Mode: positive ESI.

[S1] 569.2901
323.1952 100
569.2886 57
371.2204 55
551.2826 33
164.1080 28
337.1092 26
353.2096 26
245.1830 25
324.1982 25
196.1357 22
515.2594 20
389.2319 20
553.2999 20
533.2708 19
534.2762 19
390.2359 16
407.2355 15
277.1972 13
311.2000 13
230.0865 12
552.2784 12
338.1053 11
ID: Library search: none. No formula scored well. Losses from the precursor: 2 H2O to 533.2708, 3 H2O to 515.2594, C6H10O5 to 407.2355, C12H20O10 to 245.1830. Observed at 2.0 min.

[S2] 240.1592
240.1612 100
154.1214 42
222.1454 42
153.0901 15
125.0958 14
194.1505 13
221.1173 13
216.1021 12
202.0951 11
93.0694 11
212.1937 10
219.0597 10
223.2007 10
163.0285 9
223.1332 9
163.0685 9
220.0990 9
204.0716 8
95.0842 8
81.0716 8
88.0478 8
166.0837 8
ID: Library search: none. No formula scored well. Losses from the precursor: NH3 to 223.1332. Low-mass fragments fit 93.0694 C7H9+. Observed at 3.3 min.

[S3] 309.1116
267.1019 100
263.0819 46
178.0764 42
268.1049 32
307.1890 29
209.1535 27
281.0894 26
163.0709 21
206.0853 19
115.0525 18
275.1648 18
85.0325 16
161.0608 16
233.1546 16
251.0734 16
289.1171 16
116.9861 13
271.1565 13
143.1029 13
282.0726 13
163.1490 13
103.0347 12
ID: Ion formula probably C19H17O4+. Observed at 3.4 min.

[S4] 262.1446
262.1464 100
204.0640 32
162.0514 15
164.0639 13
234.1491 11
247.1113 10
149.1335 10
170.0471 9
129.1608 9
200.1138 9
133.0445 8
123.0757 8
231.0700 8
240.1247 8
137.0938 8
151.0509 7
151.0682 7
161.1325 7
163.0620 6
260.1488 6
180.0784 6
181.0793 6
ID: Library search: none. No formula scored well. Losses from the precursor: CO to 234.1491. Low-mass fragments fit 161.1325 C12H17+. Observed at 4.2 min.

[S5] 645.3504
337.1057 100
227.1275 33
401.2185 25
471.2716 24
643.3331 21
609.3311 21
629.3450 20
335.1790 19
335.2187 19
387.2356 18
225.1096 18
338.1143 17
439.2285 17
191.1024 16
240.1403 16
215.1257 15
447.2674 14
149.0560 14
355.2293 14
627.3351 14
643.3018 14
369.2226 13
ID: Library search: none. No formula scored well. Losses from the precursor: 2 H2O to 609.3311. Observed at 4.8 min.

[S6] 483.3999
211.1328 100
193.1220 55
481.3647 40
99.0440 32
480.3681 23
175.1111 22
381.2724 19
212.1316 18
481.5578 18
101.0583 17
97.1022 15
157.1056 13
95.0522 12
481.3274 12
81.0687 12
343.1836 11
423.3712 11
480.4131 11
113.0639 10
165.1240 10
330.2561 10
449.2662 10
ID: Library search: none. No formula scored well. Low-mass fragments fit 99.0440 C5H7O2+. Observed at 8.3 min.

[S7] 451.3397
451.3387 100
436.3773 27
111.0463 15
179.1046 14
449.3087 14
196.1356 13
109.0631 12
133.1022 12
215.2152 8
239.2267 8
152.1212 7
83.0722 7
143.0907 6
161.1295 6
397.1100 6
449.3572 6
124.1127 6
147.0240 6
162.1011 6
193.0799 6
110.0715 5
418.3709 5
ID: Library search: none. No formula scored well. Low-mass fragments fit 124.1127 C8H14N+. Observed at 8.5 min.

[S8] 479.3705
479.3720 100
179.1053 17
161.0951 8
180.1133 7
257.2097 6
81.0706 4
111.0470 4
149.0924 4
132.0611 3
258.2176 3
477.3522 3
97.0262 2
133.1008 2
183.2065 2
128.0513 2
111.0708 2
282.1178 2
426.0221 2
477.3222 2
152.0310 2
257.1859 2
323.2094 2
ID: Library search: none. No formula scored well. Low-mass fragments fit 133.1008 C10H13+, 81.0706 C6H9+. Observed at 9.0 min.

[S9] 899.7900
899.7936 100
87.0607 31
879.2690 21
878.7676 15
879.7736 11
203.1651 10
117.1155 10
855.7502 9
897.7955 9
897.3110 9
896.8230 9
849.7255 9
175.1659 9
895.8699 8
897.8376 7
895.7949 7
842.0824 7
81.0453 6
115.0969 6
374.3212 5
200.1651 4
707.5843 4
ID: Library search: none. No formula scored well. Low-mass fragments fit 115.0969 C4H11N4+, 81.0453 C4H5N2+. Observed at 9.5 min.

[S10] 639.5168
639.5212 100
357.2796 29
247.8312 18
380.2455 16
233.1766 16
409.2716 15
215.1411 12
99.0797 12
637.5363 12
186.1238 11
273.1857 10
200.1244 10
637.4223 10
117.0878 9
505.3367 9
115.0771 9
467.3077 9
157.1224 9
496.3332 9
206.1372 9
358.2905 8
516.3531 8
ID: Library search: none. No formula scored well. Low-mass fragments fit 157.1224 C9H17O2+. Observed at 9.7 min.

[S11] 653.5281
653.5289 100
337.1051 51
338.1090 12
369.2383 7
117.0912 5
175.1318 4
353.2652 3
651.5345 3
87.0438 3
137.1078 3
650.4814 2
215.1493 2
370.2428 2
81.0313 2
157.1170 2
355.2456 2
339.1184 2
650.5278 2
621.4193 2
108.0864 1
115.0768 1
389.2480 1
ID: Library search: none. No formula scored well. Low-mass fragments fit 117.0912 C6H13O2+, 87.0438 C4H7O2+. Observed at 10.0 min.

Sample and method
Organism: Homo sapiens
MS platform: maXis
Sample: material: feces
Study: Danone fermentation study
